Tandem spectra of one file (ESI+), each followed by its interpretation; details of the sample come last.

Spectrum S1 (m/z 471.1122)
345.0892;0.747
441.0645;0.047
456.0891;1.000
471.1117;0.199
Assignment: [M+H]+ of C27H20Cl2N4; a weak lead is 1,5-bis(4-chlorophenyl)-2,2-dimethylimidazo[4,5-b]phenazine, CC1(C)N=c2cc3c(cc2N1c1ccc(Cl)cc1)=Nc1ccccc1N3c1ccc(Cl)cc1 or something close to it. Estimated probability 0.50. It comes off at 814 s.
Possible structures for C27H20Cl2N4 [M+H]+ (probability): 1,5-bis(4-chlorophenyl)-2,2-dimethylimidazo[4,5-b]phenazine, CC1(C)N=c2cc3c(cc2N1c1ccc(Cl)cc1)=Nc1ccccc1N3c1ccc(Cl)cc1 (0.36); not listed (0.64)
Peaks: 345.0892 C20H14ClN4+ (loss of C7H7Cl); 441.0645 C25H15Cl2N4+ (loss of C2H6); 456.0891 C26H18Cl2N4+•; 471.1117 C27H21Cl2N4+ precursor

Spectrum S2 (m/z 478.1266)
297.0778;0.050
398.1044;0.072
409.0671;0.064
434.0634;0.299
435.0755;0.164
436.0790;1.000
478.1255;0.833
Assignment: Neutral losses: C3H6 to 436.0790. Candidate ion formulas, none certain: C21H24N3O8S+ (72% of fragment height). If right, neutral C21H23N3O8S, [M+H]+. Assuming C21H24N3O8S+: assigned ions: 436.0790 C18H18N3O8S+, 434.0634 C18H16N3O8S+, 409.0671 C17H17N2O8S+, 297.0778 C14H17O5S+. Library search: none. It comes off at 820 s.

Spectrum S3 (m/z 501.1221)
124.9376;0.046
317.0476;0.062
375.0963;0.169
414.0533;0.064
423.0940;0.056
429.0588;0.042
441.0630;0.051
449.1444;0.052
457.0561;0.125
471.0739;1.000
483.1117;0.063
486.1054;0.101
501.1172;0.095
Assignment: No confident formula. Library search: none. It comes off at 830 s.

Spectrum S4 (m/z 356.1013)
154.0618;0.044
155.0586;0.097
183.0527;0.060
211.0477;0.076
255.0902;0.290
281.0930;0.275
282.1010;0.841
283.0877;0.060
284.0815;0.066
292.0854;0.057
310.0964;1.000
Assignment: [M+H]+ of C21H13N3O3; a weak lead is Pityriacitrin B, O=C(O)c1cc2c([nH]c3ccccc32)c(C(=O)c2c[nH]c3ccccc23)n1 or something close to it. Estimated probability 0.50. It comes off at 859 s.
Possible structures for C21H13N3O3 [M+H]+ (probability): Pityriacitrin B, O=C(O)c1cc2c([nH]c3ccccc32)c(C(=O)c2c[nH]c3ccccc23)n1 (0.43); O=C(O)c1cc2c([nH]c3ccccc32)c(=O)c(-c2c[nH]c3ccccc23)n1 (0.10); not listed (0.47)
Peaks: 255.0902 C18H11N2+ (loss of C3H3NO3); 281.0930 C19H11N3+•; 282.1010 C19H12N3+ (loss of C2H2O3); 284.0815 C18H10N3O+ (loss of C3H4O2); 310.0964 C20H12N3O+ (loss of CH2O2)

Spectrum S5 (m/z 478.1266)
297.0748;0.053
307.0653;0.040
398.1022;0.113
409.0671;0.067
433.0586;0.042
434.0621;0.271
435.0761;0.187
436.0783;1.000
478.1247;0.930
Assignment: Neutral losses: C3H6 to 436.0783. Candidate ion formulas, none certain: C21H24N3O8S+ (71% of fragment height). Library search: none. It comes off at 868 s.

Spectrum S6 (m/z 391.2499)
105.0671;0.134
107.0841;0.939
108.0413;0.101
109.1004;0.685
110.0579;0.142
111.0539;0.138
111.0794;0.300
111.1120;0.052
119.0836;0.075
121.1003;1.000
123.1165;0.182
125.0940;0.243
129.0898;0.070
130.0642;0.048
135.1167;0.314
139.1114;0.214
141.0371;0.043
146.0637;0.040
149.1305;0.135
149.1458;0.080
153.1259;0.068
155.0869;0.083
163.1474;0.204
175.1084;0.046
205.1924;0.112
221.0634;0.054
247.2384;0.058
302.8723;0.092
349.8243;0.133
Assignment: Small ions: 163.1474 C12H19+, 139.1114 C9H15O+, 135.1167 C10H15+, 123.1165 C9H15+, 121.1003 C9H13+, 109.1004 C8H13+. No confident formula. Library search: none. It comes off at 897 s.

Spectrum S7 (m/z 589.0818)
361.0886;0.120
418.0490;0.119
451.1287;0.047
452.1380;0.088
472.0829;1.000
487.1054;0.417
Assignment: Candidate ion formulas, none certain: C18H27N2O16P2+ (97% of fragment height). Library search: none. It comes off at 902 s.

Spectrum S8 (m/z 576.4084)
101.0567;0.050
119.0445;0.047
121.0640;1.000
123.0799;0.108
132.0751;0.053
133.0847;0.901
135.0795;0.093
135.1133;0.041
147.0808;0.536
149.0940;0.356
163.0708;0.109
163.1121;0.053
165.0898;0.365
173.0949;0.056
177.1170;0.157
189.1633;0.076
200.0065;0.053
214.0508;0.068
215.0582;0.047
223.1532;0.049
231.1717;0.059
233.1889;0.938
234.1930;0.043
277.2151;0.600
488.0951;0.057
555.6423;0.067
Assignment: Ion formula probably C30H58NO9+. Estimated probability 0.51. It comes off at 986 s.
Peaks: 121.0640 C8H9O+; 123.0799 C8H11O+; 133.0847 C6H13O3+; 135.0795 C9H11O+; 147.0808 C10H11O+; 163.1121 C11H15O+; 165.0898 C10H13O2+; 173.0949 C12H13O+; 189.1633 C14H21+; 223.1532 C10H23O5+; 233.1889 C16H25O+; 277.2151 C18H29O2+

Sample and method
Source given for the study: Environmental
Acquired on: Agilent 6545 LC/Q-TOF
Treatment: Clofazimine
Medium: GAM medium
Data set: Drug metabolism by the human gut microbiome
Keywords: Human microbiome, drug metabolism
